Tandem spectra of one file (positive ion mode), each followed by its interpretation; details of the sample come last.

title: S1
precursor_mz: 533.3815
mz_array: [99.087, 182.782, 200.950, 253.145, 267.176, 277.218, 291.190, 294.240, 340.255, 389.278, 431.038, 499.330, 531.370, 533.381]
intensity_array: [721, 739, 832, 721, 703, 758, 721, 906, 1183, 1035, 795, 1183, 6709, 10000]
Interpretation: Formula candidates: C27H53N2O8+ (score 0.36, explains 58%). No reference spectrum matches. Observed at 306 s.

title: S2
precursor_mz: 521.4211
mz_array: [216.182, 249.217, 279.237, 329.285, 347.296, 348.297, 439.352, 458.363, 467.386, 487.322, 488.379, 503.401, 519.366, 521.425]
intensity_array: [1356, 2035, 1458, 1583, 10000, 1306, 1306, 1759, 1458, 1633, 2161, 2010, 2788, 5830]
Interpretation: Tentative composition C32H57O5+. This scan alone may not settle the call. Observed at 303 s.

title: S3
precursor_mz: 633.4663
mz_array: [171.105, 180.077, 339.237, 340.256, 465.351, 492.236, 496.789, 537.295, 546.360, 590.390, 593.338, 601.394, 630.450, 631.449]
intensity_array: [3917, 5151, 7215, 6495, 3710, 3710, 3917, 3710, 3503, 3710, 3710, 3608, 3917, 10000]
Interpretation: Tentative composition C36H66NaO7+. This scan alone may not settle the call. Observed at 306 s.

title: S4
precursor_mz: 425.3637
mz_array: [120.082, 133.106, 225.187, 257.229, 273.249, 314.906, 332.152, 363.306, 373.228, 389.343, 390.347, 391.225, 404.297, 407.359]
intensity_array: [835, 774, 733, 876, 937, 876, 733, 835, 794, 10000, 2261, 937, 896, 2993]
ann: [null, null, "C14H25O2+", null, null, null, null, null, null, "C26H45O2+ (2 H2O lost)", null, null, null, null]
Interpretation: Ion C26H49O4+, likely [M+H]+ of C26H48O4; structure open. This scan alone may not settle the call. Confidence 0.88. Observed at 303 s.

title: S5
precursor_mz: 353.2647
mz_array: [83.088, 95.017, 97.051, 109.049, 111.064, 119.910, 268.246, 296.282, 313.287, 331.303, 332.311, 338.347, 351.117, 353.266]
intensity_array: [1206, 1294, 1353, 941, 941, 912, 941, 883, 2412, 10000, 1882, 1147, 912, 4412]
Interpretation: Tentative composition C19H38NaO4+. This ion alone may not settle the call. Some main peaks are unassigned, so the spectrum may be mixed. Observed at 309 s.

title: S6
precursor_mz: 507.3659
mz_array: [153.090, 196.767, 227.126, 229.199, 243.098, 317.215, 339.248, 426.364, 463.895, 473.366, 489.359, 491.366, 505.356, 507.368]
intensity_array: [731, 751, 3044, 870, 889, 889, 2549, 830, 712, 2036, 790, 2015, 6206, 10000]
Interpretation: Tentative composition C28H52NaO6+. This scan alone may not settle the call. Observed at 298 s.

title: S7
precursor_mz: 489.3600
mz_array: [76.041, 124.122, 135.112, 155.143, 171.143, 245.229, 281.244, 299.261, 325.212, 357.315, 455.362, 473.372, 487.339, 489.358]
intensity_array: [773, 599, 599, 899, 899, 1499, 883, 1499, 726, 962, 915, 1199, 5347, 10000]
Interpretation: Ion formula C30H49O5+; adduct and structure open. This scan alone may not settle the call. Observed at 304 s.

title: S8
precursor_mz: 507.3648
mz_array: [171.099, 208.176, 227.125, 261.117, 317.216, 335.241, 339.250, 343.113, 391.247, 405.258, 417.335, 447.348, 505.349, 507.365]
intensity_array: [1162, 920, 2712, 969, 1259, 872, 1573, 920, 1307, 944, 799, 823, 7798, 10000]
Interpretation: Tentative composition C28H52NaO6+. This scan alone may not settle the call. Observed at 300 s.

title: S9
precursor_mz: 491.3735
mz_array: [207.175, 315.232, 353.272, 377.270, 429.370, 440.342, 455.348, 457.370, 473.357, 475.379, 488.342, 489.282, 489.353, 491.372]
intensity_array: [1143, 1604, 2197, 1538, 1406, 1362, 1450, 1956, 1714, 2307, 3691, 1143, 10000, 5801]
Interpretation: Tentative composition C30H51O5+. Observed at 311 s.

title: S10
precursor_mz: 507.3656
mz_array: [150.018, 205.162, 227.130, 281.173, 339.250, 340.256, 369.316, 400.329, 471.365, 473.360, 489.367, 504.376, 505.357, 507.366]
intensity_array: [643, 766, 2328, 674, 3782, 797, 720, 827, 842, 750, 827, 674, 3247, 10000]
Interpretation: Tentative composition C28H52NaO6+. This scan alone may not settle the call. Observed at 303 s.

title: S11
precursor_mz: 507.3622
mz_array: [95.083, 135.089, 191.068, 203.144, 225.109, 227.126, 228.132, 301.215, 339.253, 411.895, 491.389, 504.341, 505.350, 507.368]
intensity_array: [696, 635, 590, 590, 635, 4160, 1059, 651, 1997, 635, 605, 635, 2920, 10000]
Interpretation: Tentative composition C28H52NaO6+. This scan alone may not settle the call. Observed at 299 s.

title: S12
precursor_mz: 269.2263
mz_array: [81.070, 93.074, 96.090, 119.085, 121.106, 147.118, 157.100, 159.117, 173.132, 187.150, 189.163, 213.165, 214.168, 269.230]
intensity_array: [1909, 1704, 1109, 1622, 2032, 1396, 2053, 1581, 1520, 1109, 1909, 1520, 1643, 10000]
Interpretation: Tentative composition C20H29+. Observed at 312 s.

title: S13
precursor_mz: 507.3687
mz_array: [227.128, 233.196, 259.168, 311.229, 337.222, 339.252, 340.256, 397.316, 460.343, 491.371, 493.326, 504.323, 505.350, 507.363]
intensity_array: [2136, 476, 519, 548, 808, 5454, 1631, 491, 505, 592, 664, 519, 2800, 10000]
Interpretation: Tentative composition C28H52NaO6+. This scan alone may not settle the call. Confidence 0.66. Observed at 303 s.

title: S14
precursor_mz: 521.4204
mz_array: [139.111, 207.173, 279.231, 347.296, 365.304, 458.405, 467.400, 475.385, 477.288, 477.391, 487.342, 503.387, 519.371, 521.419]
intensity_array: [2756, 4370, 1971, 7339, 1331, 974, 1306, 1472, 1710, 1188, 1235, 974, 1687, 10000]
ann: ["C9H15O+", "C14H23O+", "C18H31O2+", "C23H39O2+", "C23H41O3+", null, null, null, null, "C30H53O4+ (C2H4O lost)", null, null, null, "C32H57O5+ precursor"]
Interpretation: Tentative composition C32H57O5+. This scan alone may not settle the call. Confidence 0.80. Observed at 302 s.
Ranked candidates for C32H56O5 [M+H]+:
- CCCCCCCCOC(=O)CCC(C)C1CCC2C3C(O)CC4CC(O)CCC4(C)C3CC(O)C12C 11%
- not listed 89%

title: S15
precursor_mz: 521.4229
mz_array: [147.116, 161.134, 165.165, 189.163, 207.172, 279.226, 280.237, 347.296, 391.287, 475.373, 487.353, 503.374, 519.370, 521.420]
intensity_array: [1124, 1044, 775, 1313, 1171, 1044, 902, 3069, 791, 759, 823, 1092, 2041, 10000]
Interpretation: Tentative composition C32H57O5+. This scan alone may not settle the call. Observed at 297 s.

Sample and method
Sample origin: Homo sapiens
MS platform: maXis
Preparation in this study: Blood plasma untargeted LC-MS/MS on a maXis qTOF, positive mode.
Time: 480 min after dosing
Treatment: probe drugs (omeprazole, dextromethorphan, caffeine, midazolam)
Material: blood plasma
Method: LC-MS/MS positive mode maXis
Clinical group: after antibiotics
Data set: INN - Drug Metabolism Blood
Keywords: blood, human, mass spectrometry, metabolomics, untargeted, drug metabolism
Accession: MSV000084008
